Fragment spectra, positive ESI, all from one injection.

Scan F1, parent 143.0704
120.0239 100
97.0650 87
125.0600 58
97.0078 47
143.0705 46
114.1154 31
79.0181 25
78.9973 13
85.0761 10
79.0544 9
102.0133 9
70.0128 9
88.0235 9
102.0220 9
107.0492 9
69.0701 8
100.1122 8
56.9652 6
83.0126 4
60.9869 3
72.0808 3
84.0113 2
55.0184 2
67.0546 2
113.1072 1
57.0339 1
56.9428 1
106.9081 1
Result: Ion formula C7H11O3+; adduct and structure open. Retention 280 s.

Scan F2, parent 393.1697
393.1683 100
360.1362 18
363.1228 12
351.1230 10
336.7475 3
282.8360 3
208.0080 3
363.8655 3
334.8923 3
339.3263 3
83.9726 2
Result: Mass differences fit C3H6 to 351.1230. Tentative formulas, best first: C24H25O5+ (48% of fragment height). Under C24H25O5+: peaks explained: 363.1228 C22H19O5+, 351.1230 C21H19O5+. Retention 1009 s.

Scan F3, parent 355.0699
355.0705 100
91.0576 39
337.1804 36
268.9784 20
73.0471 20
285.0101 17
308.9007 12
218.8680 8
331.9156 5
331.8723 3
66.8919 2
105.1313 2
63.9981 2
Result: Reads as siloxane background ion. A better scan would help confirm this. Retention 1117 s.

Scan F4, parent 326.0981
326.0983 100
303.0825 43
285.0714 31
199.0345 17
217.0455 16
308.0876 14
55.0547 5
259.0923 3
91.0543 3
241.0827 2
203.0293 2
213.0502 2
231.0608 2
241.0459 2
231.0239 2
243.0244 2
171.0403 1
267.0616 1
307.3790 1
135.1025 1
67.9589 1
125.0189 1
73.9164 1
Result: Mass differences fit H2O to 308.0876. Small ions: 91.0543 C7H7+, 55.0547 C4H7+. Retention 853 s.

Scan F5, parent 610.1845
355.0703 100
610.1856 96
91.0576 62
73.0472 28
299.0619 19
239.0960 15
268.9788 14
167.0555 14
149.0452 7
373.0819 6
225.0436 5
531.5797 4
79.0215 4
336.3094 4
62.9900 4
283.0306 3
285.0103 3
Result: Reads as siloxane background ion. Retention 1042 s.

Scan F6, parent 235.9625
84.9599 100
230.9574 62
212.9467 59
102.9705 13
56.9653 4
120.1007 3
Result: Reads as inorganic or metal-containing ion. Retention 64 s.

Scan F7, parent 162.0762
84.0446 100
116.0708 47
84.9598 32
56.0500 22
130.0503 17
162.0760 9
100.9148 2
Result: [M+H]+ of C6H11NO4, probably Glutamic acid gamma methyl ester, COC(=O)CCC(N)C(=O)O. Class: Carboxylic acids and derivatives. Retention 92 s.
Possible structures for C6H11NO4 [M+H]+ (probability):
- Glutamic acid gamma methyl ester, COC(=O)CCC(N)C(=O)O (84%)
- something else (16%)
Assigned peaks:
- 56.0500 C3H6N+ loss of C3H6O4
- 84.0446 C4H6NO+ loss of C2H6O3
- 116.0708 C5H10NO2+ loss of CH2O2
- 130.0503 C5H8NO3+ loss of CH4O
- 162.0760 precursor

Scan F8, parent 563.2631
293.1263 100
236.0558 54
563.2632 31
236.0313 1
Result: Ion formula probably C32H36N4NaO4+. Retention 856 s.
Assigned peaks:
- 236.0558 C12H9N2NaO2+•
- 293.1263 C16H18N2NaO2+
- 563.2632 precursor

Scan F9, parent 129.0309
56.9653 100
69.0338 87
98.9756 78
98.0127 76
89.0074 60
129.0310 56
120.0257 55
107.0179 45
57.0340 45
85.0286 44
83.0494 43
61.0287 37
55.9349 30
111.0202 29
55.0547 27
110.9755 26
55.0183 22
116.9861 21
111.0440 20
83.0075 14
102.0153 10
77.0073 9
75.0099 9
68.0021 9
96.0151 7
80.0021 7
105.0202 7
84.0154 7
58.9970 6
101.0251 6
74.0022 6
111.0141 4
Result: Mass differences fit H2O to 111.0202. Small ions: 85.0286 C4H5O2+, 61.0287 C2H5O2+, 57.0340 C3H5O+, 55.0183 C3H3O+. Retention 82 s.

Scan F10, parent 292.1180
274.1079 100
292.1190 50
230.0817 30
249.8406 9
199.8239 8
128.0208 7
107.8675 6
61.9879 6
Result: Ion formula probably C15H18NO5+. Retention 863 s.
Assigned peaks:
- 230.0817 C13H12NO3+ loss of C2H6O2
- 274.1079 C15H16NO4+ loss of H2O
- 292.1190 precursor

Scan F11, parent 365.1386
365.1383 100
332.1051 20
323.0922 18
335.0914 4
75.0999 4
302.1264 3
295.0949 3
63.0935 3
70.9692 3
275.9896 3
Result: Ion formula probably C22H21O5+. Retention 966 s.
Possible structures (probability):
- C=C(C)C(=O)Cc1ccc2c(=O)cc(-c3ccccc3OC)oc2c1OC as [M+H]+ (12%)
- C=C(C)C(=O)Cc1ccc2c(=O)cc(-c3ccc(OC)cc3)oc2c1OC as [M+H]+ (4%)
- COc1ccc(C(=O)COc2ccc3oc(C)c(C(=O)OC(C)C)c3c2)cc1 as [M+H-H2O]+ (3%)
- something else (81%)
Assigned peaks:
- 323.0922 C19H15O5+ loss of C3H6
- 332.1051 C21H16O4+•
- 335.0914 C20H15O5+ loss of C2H6
- 365.1383 precursor

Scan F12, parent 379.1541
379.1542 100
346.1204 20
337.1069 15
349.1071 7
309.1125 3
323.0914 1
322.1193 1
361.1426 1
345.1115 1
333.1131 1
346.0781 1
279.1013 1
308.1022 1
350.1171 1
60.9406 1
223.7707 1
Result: Mass differences fit C3H6 to 337.1069. Tentative formulas, best first: C15H27N2O7S+ (83% of fragment height). Retention 972 s.

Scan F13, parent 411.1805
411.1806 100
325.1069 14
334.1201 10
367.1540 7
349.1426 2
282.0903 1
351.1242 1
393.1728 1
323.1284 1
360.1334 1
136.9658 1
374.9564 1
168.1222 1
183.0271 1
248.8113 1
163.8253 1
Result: C24H27O6+; most likely C24H26O6 as [M+H]+. No structure assigned. Retention 956 s.
Assigned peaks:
- 323.1284 C20H19O4+ loss of C4H8O2
- 325.1069 C19H17O5+ loss of C5H10O
- 334.1201 C21H18O4+•
- 351.1242 C21H19O5+ loss of C3H8O
- 367.1540 C22H23O5+ loss of C2H4O
- 411.1806 precursor

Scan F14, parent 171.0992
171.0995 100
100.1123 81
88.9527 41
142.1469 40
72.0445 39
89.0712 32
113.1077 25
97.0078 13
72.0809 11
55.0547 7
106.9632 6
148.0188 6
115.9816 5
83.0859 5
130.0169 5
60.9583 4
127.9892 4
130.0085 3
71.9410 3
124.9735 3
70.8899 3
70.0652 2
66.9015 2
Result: Small ions: 113.1077 C6H13N2+. Retention 445 s.

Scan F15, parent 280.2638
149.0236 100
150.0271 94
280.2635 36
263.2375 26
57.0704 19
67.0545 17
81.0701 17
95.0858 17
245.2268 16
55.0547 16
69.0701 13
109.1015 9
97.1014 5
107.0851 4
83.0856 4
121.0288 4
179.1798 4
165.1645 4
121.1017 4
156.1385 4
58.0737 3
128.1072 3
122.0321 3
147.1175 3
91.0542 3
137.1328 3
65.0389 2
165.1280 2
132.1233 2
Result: Ion formula probably C18H34NO+. Much of the strong signal is not assigned to this ion. Retention 1119 s.

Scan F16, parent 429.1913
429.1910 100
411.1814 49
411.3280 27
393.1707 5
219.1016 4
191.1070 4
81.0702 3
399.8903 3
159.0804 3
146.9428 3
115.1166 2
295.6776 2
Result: Ion formula probably C24H29O7+. Retention 1094 s.
Assigned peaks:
- 81.0702 C6H9+
- 159.0804 C11H11O+
- 191.1070 C12H15O2+
- 219.1016 C13H15O3+
- 393.1707 C24H25O5+ loss of 2 H2O
- 411.1814 C24H27O6+ loss of H2O
- 429.1910 precursor

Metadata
Sample origin: Camellia sinensis
Instrument: Thermo Q-Exactive Focus
Material: dark tea leaves
Data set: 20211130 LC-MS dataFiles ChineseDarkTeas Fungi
